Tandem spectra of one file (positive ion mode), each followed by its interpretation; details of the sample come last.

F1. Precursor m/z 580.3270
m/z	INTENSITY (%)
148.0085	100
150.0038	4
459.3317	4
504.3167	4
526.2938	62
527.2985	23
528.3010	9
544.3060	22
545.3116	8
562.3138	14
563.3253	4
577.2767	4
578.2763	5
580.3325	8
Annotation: C29H51NNaO7S+; most likely C29H51NO7S as [M+Na]+. No structure assigned. Likely class: Steroids and steroid derivatives. Confidence 0.98. Retention 4.9 min.
Structure candidates for C29H51NO7S [M+Na]+, most likely first: CC(CCCC(C)C1CCC2C3C(O)CC4CC(O)CCC4(C)C3CC(O)C12C)C(=O)NCCS(=O)(=O)O 0.30; something else 0.70
Annotated peaks: 150.0038 C3H4NO6+; 562.3138 C29H49NNaO6S+ loss of H2O; 580.3325 precursor

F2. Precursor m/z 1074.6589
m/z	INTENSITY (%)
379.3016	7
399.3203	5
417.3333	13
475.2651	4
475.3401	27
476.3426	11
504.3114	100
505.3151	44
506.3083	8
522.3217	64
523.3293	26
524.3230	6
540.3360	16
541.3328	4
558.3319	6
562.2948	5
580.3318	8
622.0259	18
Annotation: Tentative composition C56H100NO14S2+. Another ion of the same compound would help confirm this. Confidence 0.70. Retention 4.9 min.
Annotated peaks: 417.3333 C27H45O3+

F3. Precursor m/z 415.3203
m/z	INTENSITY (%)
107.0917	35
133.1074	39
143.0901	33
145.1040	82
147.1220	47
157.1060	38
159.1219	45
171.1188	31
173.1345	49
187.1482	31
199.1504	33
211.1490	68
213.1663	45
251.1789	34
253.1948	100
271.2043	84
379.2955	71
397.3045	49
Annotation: Ion formula C27H43O3+; adduct and structure open. Some main peaks are unassigned, so the spectrum may be mixed. Retention 4.9 min.

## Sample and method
Source given for the study: animalia
Instrument: maXis
Preparation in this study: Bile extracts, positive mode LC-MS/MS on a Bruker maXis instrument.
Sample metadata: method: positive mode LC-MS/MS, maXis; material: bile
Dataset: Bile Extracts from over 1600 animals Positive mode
